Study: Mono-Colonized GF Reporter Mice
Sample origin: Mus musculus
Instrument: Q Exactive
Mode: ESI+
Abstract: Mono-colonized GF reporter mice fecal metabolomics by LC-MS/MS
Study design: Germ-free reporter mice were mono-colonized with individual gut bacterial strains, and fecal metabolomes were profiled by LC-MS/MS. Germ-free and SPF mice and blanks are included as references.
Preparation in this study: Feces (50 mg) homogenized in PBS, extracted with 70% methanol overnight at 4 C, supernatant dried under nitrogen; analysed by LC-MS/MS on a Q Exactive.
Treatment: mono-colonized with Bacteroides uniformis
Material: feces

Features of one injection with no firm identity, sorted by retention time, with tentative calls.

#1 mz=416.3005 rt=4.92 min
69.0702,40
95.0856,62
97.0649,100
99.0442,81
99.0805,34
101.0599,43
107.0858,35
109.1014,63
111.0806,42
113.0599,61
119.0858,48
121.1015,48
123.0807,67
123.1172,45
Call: Ion C22H42NO6+, likely [M+NH4]+ of C22H38O6; structure open.
Chance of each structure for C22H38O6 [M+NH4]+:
24% CCCC1OC(=O)C(C)C(=O)C(C)C(O)C(C)CC(C)C(=O)C(C)C(O)C1C
3% C=CC1C(CC)OC(=O)C(C)C(O)C(C)C(O)C(C)CC(C)C(=O)C(C)C1O
3% COC1C(C)CC2(CO2)C(=O)C(C)C(O)C(C)C(C)OC(=O)C(C)C(C)C1C
70% none of these

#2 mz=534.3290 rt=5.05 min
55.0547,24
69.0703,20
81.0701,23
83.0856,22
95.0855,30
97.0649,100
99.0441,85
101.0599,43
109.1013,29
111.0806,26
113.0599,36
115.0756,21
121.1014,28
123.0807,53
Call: Tentatively Taurocholic acid, CC(CCC(=O)NCCS(=O)(=O)O)C1CCC2C3C(O)CC4CC(O)CCC4(C)C3CC(O)C12C or a related isomer (C26H45NO7S, [M+NH4]+). What was isolated is the M+1 isotope of that ion.

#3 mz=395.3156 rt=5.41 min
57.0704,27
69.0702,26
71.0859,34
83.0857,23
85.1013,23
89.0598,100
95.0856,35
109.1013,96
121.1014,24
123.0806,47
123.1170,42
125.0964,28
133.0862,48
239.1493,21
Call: Ion C24H43O4+, likely [M+H]+ of C24H42O4; structure open.
